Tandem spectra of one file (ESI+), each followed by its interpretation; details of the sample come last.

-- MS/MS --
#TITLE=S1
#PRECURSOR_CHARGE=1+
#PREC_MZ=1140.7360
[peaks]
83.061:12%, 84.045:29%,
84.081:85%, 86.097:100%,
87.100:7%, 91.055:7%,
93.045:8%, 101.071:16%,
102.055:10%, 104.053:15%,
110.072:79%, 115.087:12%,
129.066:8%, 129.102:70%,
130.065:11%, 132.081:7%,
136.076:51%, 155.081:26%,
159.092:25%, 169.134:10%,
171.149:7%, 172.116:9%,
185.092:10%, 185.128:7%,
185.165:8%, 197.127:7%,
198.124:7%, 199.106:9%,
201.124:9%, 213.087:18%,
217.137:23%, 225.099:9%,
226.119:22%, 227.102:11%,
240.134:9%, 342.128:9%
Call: Low-mass fragments fit 169.134 C9H17N2O+, 129.066 C5H9N2O2+, 115.087 C5H11N2O+, 110.072 C5H8N3+, 102.055 C4H8NO2+, 101.071 C4H9N2O+, 93.045 C5H5N2+, 91.055 C7H7+, 86.097 C5H12N+, 84.081 C5H10N+, 84.045 C4H6NO+, 83.061 C4H7N2+. RT 9.7 min.

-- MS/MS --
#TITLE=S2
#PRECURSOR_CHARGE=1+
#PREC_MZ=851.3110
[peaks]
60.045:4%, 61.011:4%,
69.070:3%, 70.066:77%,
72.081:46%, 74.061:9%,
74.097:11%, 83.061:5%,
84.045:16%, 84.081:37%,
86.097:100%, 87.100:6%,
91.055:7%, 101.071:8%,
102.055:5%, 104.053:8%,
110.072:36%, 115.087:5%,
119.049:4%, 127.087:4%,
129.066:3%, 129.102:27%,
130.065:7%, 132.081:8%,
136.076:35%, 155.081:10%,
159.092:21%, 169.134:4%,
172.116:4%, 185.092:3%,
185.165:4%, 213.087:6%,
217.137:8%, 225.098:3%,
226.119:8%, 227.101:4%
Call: Low-mass fragments fit 110.072 C5H8N3+, 102.055 C4H8NO2+, 101.071 C4H9N2O+, 91.055 C7H7+, 86.097 C5H12N+, 84.081 C5H10N+, 84.045 C4H6NO+, 83.061 C4H7N2+, 74.097 C4H12N+, 74.061 C3H8NO+, 72.081 C4H10N+, 70.066 C4H8N+. RT 9.8 min.

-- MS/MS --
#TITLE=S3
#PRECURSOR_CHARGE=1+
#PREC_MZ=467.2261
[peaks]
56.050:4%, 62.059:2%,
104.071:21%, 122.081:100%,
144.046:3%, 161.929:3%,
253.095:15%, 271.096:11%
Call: Low-mass fragments fit 122.081 C4H12NO3+, 104.071 C4H10NO2+. RT 9.8 min.

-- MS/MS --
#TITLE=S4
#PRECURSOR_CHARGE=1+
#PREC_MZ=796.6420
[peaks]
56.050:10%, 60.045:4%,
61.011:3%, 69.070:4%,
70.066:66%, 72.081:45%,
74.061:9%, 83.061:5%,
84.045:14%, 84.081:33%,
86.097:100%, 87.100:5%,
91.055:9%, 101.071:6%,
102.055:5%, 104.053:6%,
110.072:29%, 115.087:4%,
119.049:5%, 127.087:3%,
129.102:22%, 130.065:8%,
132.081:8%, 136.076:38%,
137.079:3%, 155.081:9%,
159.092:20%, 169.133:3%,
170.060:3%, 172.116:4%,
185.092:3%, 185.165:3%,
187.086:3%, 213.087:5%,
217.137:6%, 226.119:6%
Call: Low-mass fragments fit 110.072 C5H8N3+, 101.071 C4H9N2O+, 91.055 C7H7+, 86.097 C5H12N+, 84.081 C5H10N+, 84.045 C4H6NO+, 74.061 C3H8NO+, 72.081 C4H10N+, 70.066 C4H8N+, 56.050 C3H6N+. RT 9.8 min.

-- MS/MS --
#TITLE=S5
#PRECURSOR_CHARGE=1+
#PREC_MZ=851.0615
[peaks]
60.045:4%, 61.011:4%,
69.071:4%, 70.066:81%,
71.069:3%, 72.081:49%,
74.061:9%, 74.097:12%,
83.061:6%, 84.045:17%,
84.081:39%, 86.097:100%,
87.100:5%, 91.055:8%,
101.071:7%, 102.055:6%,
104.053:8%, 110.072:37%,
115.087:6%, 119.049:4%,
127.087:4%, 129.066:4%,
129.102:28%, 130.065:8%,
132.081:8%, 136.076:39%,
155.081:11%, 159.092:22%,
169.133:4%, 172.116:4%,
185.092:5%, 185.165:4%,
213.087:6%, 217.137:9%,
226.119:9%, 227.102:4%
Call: Low-mass fragments fit 115.087 C5H11N2O+, 110.072 C5H8N3+, 102.055 C4H8NO2+, 101.071 C4H9N2O+, 91.055 C7H7+, 86.097 C5H12N+, 84.081 C5H10N+, 84.045 C4H6NO+, 83.061 C4H7N2+, 74.097 C4H12N+, 74.061 C3H8NO+, 72.081 C4H10N+, 70.066 C4H8N+. RT 9.8 min.

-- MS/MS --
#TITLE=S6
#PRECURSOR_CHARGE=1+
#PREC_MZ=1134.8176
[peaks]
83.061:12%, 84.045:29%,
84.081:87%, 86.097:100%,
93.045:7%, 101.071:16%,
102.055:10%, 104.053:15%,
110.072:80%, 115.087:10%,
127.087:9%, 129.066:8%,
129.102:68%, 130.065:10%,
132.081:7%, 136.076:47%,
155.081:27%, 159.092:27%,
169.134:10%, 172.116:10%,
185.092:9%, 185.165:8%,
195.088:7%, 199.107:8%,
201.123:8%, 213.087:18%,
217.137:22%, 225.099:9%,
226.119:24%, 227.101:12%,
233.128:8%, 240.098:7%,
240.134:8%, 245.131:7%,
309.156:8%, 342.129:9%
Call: Low-mass fragments fit 129.066 C5H9N2O2+, 127.087 C6H11N2O+, 115.087 C5H11N2O+, 110.072 C5H8N3+, 102.055 C4H8NO2+, 101.071 C4H9N2O+, 93.045 C5H5N2+, 86.097 C5H12N+, 84.081 C5H10N+, 84.045 C4H6NO+, 83.061 C4H7N2+. RT 9.8 min.

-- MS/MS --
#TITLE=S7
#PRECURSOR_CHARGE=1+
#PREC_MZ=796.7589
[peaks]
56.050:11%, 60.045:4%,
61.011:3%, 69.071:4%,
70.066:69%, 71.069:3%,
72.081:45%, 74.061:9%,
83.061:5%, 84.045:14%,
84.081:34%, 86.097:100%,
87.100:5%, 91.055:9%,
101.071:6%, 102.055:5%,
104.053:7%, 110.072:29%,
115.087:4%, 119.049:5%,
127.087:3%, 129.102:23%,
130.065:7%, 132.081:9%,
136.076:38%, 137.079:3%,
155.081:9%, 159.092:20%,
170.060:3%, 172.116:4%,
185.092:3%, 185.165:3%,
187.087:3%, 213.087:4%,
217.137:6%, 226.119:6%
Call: Low-mass fragments fit 110.072 C5H8N3+, 102.055 C4H8NO2+, 101.071 C4H9N2O+, 91.055 C7H7+, 86.097 C5H12N+, 84.081 C5H10N+, 84.045 C4H6NO+, 74.061 C3H8NO+, 72.081 C4H10N+, 70.066 C4H8N+, 56.050 C3H6N+. RT 9.9 min.

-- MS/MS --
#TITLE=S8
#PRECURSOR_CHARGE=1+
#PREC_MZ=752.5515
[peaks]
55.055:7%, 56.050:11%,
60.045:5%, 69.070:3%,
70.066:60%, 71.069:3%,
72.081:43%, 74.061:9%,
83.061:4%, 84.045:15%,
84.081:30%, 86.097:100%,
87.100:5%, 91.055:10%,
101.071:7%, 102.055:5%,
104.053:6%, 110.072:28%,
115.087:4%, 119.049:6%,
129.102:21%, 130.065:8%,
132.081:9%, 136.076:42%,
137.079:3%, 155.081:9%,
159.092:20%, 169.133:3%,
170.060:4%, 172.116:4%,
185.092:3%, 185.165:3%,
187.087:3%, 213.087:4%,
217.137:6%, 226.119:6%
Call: Low-mass fragments fit 110.072 C5H8N3+, 101.071 C4H9N2O+, 91.055 C7H7+, 86.097 C5H12N+, 84.081 C5H10N+, 84.045 C4H6NO+, 74.061 C3H8NO+, 72.081 C4H10N+, 70.066 C4H8N+, 56.050 C3H6N+, 55.055 C4H7+. RT 9.9 min.

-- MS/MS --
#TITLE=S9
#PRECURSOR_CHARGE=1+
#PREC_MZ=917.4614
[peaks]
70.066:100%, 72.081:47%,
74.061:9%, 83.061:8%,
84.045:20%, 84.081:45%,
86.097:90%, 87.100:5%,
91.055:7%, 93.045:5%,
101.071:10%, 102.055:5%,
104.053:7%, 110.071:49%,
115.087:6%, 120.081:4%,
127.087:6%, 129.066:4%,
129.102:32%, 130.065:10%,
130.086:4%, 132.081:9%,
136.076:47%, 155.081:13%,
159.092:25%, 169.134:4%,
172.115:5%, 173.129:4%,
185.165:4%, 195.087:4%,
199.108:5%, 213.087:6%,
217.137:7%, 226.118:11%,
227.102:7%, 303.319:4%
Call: Low-mass fragments fit 127.087 C6H11N2O+, 115.087 C5H11N2O+, 110.071 C5H8N3+, 102.055 C4H8NO2+, 101.071 C4H9N2O+, 91.055 C7H7+, 86.097 C5H12N+, 84.081 C5H10N+, 84.045 C4H6NO+, 83.061 C4H7N2+, 74.061 C3H8NO+, 72.081 C4H10N+, 70.066 C4H8N+. RT 9.9 min.

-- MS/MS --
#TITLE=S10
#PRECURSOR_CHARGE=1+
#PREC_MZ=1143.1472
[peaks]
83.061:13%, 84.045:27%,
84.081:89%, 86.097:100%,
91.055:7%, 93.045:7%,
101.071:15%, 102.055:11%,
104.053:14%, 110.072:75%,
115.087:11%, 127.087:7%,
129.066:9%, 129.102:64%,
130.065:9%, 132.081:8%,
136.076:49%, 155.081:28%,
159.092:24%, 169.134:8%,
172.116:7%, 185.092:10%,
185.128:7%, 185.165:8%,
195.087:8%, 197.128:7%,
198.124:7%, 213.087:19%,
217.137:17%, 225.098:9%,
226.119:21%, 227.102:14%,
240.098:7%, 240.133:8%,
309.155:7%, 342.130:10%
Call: Low-mass fragments fit 169.134 C9H17N2O+, 129.066 C5H9N2O2+, 127.087 C6H11N2O+, 115.087 C5H11N2O+, 110.072 C5H8N3+, 102.055 C4H8NO2+, 101.071 C4H9N2O+, 93.045 C5H5N2+, 91.055 C7H7+, 86.097 C5H12N+, 84.081 C5H10N+, 84.045 C4H6NO+, 83.061 C4H7N2+. RT 9.9 min.

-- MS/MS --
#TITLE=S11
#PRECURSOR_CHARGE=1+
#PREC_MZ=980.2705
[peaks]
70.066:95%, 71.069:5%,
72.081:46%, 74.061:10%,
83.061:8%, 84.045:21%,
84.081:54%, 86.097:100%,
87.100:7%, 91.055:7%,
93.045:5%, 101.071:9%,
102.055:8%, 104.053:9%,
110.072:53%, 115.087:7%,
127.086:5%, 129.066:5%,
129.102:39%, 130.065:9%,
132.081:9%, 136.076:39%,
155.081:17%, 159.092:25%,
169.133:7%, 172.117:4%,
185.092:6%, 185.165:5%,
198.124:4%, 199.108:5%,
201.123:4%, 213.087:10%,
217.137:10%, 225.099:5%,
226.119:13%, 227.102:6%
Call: Low-mass fragments fit 115.087 C5H11N2O+, 110.072 C5H8N3+, 102.055 C4H8NO2+, 101.071 C4H9N2O+, 91.055 C7H7+, 86.097 C5H12N+, 84.081 C5H10N+, 84.045 C4H6NO+, 83.061 C4H7N2+, 74.061 C3H8NO+, 72.081 C4H10N+, 70.066 C4H8N+. RT 10.0 min.

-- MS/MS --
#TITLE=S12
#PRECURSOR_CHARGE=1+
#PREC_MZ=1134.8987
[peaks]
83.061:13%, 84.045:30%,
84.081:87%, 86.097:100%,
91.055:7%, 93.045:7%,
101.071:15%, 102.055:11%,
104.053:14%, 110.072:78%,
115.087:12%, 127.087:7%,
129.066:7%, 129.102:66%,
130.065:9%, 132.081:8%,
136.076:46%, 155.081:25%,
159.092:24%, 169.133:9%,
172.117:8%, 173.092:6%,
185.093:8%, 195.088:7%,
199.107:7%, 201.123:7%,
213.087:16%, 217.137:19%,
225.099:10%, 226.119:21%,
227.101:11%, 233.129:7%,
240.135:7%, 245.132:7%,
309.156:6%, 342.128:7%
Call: Low-mass fragments fit 173.092 C7H13N2O3+, 129.066 C5H9N2O2+, 127.087 C6H11N2O+, 115.087 C5H11N2O+, 110.072 C5H8N3+, 102.055 C4H8NO2+, 101.071 C4H9N2O+, 93.045 C5H5N2+, 91.055 C7H7+, 86.097 C5H12N+, 84.081 C5H10N+, 84.045 C4H6NO+, 83.061 C4H7N2+. RT 10.0 min.

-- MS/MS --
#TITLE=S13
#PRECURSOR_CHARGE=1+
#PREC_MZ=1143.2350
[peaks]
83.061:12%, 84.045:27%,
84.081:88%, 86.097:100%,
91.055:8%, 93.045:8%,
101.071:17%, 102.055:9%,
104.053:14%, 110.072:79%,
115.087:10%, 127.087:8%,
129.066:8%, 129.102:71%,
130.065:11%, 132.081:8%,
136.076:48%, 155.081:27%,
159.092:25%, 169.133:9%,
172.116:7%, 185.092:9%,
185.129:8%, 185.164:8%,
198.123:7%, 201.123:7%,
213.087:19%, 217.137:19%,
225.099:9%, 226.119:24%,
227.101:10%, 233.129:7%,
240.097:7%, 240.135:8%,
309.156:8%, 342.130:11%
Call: Low-mass fragments fit 129.066 C5H9N2O2+, 127.087 C6H11N2O+, 115.087 C5H11N2O+, 110.072 C5H8N3+, 102.055 C4H8NO2+, 101.071 C4H9N2O+, 93.045 C5H5N2+, 91.055 C7H7+, 86.097 C5H12N+, 84.081 C5H10N+, 84.045 C4H6NO+, 83.061 C4H7N2+. RT 10.0 min.

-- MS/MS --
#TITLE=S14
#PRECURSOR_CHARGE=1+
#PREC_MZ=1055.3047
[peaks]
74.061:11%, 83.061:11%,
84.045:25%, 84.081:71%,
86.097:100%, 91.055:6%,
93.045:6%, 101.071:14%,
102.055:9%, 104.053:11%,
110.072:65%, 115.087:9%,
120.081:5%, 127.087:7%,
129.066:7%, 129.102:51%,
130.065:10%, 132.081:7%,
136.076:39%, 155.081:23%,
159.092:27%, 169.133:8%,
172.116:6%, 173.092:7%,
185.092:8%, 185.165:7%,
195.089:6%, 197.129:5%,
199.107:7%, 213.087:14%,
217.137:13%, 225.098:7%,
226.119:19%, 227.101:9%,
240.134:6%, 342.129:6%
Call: Low-mass fragments fit 173.092 C7H13N2O3+, 129.066 C5H9N2O2+, 127.087 C6H11N2O+, 120.081 C8H10N+, 115.087 C5H11N2O+, 110.072 C5H8N3+, 102.055 C4H8NO2+, 101.071 C4H9N2O+, 93.045 C5H5N2+, 91.055 C7H7+, 86.097 C5H12N+, 84.081 C5H10N+, 84.045 C4H6NO+, 83.061 C4H7N2+, 74.061 C3H8NO+. RT 10.1 min.

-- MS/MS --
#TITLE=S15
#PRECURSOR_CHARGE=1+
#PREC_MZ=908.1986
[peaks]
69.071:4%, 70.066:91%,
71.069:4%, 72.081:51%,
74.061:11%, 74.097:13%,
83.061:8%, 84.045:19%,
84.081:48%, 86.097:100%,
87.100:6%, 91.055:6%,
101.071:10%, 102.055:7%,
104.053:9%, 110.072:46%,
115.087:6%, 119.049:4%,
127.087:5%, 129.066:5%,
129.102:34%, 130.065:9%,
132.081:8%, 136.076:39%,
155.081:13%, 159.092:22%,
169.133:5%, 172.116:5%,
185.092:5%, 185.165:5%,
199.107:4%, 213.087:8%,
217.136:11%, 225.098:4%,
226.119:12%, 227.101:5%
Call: Low-mass fragments fit 127.087 C6H11N2O+, 115.087 C5H11N2O+, 110.072 C5H8N3+, 102.055 C4H8NO2+, 101.071 C4H9N2O+, 91.055 C7H7+, 86.097 C5H12N+, 84.081 C5H10N+, 84.045 C4H6NO+, 83.061 C4H7N2+, 74.097 C4H12N+, 74.061 C3H8NO+, 72.081 C4H10N+, 70.066 C4H8N+. RT 10.2 min.

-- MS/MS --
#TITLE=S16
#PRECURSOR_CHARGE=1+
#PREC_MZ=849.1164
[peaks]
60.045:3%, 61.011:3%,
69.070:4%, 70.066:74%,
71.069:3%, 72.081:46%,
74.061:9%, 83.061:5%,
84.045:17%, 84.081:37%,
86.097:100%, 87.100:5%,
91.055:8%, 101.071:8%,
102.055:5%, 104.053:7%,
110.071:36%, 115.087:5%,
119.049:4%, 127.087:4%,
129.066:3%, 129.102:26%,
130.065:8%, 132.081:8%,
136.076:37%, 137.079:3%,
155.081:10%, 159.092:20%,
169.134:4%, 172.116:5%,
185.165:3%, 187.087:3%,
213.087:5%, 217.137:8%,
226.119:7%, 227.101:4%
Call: Low-mass fragments fit 110.071 C5H8N3+, 102.055 C4H8NO2+, 101.071 C4H9N2O+, 91.055 C7H7+, 86.097 C5H12N+, 84.081 C5H10N+, 84.045 C4H6NO+, 83.061 C4H7N2+, 74.061 C3H8NO+, 72.081 C4H10N+, 70.066 C4H8N+. RT 10.2 min.

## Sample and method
Instrument: Q Exactive HF
Run type: blank
Dataset: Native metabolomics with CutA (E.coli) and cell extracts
